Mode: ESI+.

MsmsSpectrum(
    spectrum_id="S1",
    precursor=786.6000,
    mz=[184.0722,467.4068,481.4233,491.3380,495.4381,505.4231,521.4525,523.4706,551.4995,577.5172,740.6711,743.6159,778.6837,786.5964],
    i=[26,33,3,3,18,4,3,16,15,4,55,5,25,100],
    assignment=["C5H15NO4P+","C29H55O4+","C30H57O4+","","C31H59O4+","C32H57O4+","C33H61O4+","C33H63O4+","C35H67O4+","C37H69O4+","","","","precursor"]
)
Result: Best ion formula, uncertain: C44H85NO8P+. A better scan would help confirm this. RT = 9.8 min

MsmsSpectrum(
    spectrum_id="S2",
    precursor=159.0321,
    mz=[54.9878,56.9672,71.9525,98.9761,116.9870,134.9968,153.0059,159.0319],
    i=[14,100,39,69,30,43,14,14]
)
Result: Likely inorganic or metal-containing ion. RT = 18.4 min

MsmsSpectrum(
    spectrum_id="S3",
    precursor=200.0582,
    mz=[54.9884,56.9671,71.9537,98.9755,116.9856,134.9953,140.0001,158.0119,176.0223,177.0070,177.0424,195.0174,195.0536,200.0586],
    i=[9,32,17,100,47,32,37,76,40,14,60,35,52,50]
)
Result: Probably not a sample metabolite as such: calcium adduct ion, CaC7H14NO3+. RT = 18.0 min

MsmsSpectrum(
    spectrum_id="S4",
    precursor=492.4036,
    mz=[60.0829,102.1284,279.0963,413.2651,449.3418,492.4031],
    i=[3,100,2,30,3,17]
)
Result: The ion is C30H54NO4+. A better scan would help confirm this. RT = 11.3 min

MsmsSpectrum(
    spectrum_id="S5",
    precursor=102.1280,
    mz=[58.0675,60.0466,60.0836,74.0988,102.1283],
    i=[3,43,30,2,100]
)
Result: Best ion formula, uncertain: C6H16N+. RT = 11.4 min

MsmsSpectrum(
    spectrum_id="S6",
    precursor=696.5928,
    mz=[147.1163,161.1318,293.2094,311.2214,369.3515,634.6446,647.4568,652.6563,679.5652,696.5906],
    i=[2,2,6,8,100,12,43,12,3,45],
    assignment=["","","C18H29O3+","C18H31O4+","C27H45+","","","","","precursor"]
)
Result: Ion C45H78NO4+, likely [M+NH4]+ of C45H74O4; structure open. Class: Steroids and steroid derivatives. RT = 9.1 min

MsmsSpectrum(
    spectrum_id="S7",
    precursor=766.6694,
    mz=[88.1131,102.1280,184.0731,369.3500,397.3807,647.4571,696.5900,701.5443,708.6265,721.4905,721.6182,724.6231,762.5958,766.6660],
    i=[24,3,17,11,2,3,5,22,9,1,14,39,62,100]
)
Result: Mass differences fit C3H6 to 724.6231. By mass alone: 88.1131 C5H14N+. Formula: undetermined. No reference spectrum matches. RT = 9.1 min

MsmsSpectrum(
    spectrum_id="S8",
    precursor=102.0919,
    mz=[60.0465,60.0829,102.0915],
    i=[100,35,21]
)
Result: Best ion formula, uncertain: C5H12NO+. Some main peaks are unassigned, so the spectrum may be mixed. RT = 18.5 min

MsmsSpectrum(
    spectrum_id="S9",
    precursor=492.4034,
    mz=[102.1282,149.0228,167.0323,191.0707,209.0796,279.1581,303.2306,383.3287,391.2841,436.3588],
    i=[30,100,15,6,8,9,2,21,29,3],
    assignment=["C6H16N+","C8H5O3+","","C11H11O3+","C11H13O4+","C16H23O4+","","C27H43O+","C24H39O4+",""]
)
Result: Best ion formula, uncertain: C30H54NO4+. A better scan would help confirm this. RT = 9.2 min

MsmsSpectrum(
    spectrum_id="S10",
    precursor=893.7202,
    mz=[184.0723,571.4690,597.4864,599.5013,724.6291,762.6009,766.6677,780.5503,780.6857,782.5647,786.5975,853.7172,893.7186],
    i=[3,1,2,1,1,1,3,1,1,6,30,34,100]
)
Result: The ion is C55H98NaO7+. This ion alone may not settle the call. RT = 9.1 min

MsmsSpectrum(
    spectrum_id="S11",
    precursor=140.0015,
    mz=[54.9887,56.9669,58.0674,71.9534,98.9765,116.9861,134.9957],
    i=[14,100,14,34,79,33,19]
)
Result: Likely inorganic or metal-containing ion. RT = 18.3 min

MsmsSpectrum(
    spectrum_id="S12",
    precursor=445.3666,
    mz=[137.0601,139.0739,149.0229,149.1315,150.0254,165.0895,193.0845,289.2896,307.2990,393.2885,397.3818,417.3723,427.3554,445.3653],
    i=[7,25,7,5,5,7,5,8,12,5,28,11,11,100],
    assignment=["C8H9O2+","","C8H5O3+","C11H17+","","","C11H13O3+","C21H37+","C21H39O+","","","C28H49O2+ loss of CO","C29H47O2+ loss of H2O","precursor"]
)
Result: Best ion formula, uncertain: C29H49O3+. Class: Steroids and steroid derivatives. RT = 11.3 min.
Candidates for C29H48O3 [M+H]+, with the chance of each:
CC(=O)OC1CC=C(C)C2CCC3(C)C(C(C)CCCC(C)C)CCC3C2CCC(=O)C1: 0.05
CC(=O)OC1CCC2(C)C(=CCC3C2CCC2(C)C(C(C)CCCC(C)(C)O)CCC32)C1: 0.04
CC(CCCC(C)(C)O)C1CCC2C3CC=C4CC(CC(=O)O)CCC4(C)C3CCC12C: 0.04
CC(C)C(=CCOO)CCC(C)C1CCC2C3CC=C4CC(O)CCC4(C)C3CCC12C: 0.04
not listed: 0.83

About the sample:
Sample metadata: run type: pooled QC
Title: Metabolomics Workbench ST000668 - GNPS - Diet manipulation on the lipidome
Tags: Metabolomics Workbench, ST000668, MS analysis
